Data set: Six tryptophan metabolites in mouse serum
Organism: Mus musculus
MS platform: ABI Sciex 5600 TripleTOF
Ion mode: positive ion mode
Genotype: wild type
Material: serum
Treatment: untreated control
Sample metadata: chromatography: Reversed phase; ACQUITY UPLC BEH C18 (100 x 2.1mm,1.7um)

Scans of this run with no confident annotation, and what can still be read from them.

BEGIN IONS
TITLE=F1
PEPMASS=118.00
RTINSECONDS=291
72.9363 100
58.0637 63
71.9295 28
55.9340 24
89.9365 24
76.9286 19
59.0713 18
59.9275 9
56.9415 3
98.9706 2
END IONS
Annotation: Likely inorganic or metal-containing ion. (p = 0.80)

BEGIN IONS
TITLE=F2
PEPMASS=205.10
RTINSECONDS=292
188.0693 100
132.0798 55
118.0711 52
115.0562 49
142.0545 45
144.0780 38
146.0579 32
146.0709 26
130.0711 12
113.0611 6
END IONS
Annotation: No confident match or formula.

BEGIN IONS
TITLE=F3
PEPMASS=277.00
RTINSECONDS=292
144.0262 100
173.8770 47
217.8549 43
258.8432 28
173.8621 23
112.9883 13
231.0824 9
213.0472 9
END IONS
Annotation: Likely inorganic or metal-containing ion. A better scan would help confirm this. (p = 0.78)

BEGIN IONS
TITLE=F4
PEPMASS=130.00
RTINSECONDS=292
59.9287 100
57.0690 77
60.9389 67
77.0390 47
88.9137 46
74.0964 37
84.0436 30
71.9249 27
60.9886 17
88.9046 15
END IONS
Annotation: Likely inorganic or metal-containing ion. A better scan would help confirm this. (p = 0.78)

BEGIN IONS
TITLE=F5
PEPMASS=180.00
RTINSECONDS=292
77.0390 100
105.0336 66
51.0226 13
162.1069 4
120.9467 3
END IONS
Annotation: Likely inorganic or metal-containing ion. A better scan would help confirm this. (p = 0.78)

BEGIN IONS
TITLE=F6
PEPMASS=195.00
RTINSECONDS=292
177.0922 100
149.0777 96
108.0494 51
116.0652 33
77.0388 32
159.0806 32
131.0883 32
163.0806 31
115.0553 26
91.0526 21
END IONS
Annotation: Unknown.

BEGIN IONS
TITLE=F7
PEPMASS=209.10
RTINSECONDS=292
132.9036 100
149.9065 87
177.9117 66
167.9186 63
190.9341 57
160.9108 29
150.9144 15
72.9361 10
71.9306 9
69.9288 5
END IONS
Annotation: Likely inorganic or metal-containing ion. (p = 0.80)

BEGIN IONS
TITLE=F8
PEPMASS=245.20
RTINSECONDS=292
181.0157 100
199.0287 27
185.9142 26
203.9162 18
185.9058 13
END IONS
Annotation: Likely inorganic or metal-containing ion. A better scan would help confirm this. (p = 0.78)

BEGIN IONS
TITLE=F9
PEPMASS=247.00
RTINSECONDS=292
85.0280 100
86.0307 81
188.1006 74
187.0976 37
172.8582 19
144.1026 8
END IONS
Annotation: Likely inorganic or metal-containing ion. A better scan would help confirm this. (p = 0.78)

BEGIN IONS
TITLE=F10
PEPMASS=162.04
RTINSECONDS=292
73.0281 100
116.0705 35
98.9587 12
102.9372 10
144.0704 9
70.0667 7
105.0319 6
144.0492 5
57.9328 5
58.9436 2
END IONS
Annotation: No annotation.

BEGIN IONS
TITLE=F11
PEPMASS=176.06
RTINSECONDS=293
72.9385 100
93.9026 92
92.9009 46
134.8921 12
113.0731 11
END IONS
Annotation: Likely inorganic or metal-containing ion. A better scan would help confirm this. (p = 0.78)

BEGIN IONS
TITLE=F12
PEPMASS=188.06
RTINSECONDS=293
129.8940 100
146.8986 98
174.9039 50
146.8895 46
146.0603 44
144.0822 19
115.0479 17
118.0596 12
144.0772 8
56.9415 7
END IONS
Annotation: Likely inorganic or metal-containing ion. (p = 0.80)

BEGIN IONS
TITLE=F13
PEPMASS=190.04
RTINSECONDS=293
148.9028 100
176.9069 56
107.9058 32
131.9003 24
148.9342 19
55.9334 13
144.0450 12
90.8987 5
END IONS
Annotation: Likely inorganic or metal-containing ion. (p = 0.80)

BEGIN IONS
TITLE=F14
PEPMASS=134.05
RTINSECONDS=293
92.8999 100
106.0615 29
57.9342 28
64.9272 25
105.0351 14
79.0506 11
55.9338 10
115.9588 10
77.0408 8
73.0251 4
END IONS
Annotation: Likely inorganic or metal-containing ion. A better scan would help confirm this. (p = 0.78)

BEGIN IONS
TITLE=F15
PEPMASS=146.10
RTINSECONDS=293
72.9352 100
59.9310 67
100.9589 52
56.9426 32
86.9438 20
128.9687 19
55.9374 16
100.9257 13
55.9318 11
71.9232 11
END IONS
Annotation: Likely inorganic or metal-containing ion. (p = 0.80)

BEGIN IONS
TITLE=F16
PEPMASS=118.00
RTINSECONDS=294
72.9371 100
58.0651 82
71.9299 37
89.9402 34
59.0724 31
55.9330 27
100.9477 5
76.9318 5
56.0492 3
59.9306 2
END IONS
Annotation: Likely inorganic or metal-containing ion. (p = 0.80)

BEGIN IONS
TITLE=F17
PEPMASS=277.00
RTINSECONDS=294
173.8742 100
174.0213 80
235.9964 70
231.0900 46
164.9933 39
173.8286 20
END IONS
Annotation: Likely inorganic or metal-containing ion. A better scan would help confirm this. (p = 0.78)

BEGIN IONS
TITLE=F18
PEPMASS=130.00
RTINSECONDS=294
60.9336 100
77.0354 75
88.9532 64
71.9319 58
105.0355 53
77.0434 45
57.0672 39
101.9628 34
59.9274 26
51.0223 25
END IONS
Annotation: Likely inorganic or metal-containing ion. A better scan would help confirm this. (p = 0.78)

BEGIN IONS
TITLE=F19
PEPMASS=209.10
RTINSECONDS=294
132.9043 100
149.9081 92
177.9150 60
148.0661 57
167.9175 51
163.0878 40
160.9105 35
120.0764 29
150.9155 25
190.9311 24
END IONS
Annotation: Likely inorganic or metal-containing ion. A better scan would help confirm this. (p = 0.78)

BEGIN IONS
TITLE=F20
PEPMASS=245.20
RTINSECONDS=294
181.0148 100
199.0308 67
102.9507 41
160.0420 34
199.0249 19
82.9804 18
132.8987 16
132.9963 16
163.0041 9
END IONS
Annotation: Likely inorganic or metal-containing ion. A better scan would help confirm this. (p = 0.78)

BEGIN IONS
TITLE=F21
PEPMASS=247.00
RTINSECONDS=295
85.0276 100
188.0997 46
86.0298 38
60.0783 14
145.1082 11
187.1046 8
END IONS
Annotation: Likely inorganic or metal-containing ion. A better scan would help confirm this. (p = 0.78)

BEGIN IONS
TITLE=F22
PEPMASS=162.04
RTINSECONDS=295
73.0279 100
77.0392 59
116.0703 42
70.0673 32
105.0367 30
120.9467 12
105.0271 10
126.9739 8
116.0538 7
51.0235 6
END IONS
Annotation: No annotation.

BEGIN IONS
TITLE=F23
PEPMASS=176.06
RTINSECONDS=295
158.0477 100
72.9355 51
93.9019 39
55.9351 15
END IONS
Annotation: Likely inorganic or metal-containing ion. A better scan would help confirm this. (p = 0.78)

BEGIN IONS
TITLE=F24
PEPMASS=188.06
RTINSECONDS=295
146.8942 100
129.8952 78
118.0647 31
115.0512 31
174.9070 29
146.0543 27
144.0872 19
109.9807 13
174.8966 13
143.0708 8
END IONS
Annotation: Likely inorganic or metal-containing ion. (p = 0.80)

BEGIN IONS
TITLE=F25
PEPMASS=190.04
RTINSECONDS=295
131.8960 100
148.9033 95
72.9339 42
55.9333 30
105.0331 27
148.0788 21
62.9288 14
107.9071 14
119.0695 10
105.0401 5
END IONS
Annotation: Likely inorganic or metal-containing ion. (p = 0.80) The spectrum may be mixed.

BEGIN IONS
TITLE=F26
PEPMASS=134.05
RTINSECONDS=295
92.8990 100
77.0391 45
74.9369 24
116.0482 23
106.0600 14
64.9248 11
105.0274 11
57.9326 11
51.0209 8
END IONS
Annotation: Likely inorganic or metal-containing ion. A better scan would help confirm this. (p = 0.78)

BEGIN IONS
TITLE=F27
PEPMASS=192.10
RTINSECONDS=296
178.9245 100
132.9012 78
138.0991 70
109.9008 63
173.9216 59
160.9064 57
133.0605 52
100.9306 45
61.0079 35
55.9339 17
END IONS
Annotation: Likely inorganic or metal-containing ion. A better scan would help confirm this. (p = 0.78)

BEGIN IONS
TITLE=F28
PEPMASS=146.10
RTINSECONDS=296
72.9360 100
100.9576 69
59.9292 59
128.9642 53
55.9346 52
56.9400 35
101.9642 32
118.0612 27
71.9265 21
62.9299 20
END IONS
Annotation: Likely inorganic or metal-containing ion. (p = 0.80)

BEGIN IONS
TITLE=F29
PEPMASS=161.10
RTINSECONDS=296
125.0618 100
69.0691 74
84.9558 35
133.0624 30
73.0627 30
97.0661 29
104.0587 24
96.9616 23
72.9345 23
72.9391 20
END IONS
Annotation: Likely inorganic or metal-containing ion. A better scan would help confirm this. (p = 0.78)

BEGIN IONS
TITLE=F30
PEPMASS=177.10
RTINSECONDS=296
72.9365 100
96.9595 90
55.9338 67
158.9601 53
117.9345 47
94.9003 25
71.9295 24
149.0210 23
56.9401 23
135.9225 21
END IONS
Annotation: Likely inorganic or metal-containing ion. (p = 0.80)

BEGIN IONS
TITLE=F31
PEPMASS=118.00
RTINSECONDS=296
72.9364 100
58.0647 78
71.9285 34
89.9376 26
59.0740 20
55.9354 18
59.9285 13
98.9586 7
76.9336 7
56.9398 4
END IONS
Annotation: Likely inorganic or metal-containing ion. (p = 0.80)

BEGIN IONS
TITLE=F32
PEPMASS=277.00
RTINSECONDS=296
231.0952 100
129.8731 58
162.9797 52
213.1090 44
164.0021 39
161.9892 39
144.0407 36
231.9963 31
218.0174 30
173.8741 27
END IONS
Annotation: Likely inorganic or metal-containing ion. A better scan would help confirm this. (p = 0.78)

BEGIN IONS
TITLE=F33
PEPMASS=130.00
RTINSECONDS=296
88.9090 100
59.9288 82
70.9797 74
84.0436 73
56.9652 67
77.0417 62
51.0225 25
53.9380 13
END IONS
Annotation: Likely inorganic or metal-containing ion. A better scan would help confirm this. (p = 0.78)

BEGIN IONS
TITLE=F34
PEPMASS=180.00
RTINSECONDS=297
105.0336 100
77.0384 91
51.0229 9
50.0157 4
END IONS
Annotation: Likely inorganic or metal-containing ion. A better scan would help confirm this. (p = 0.78)
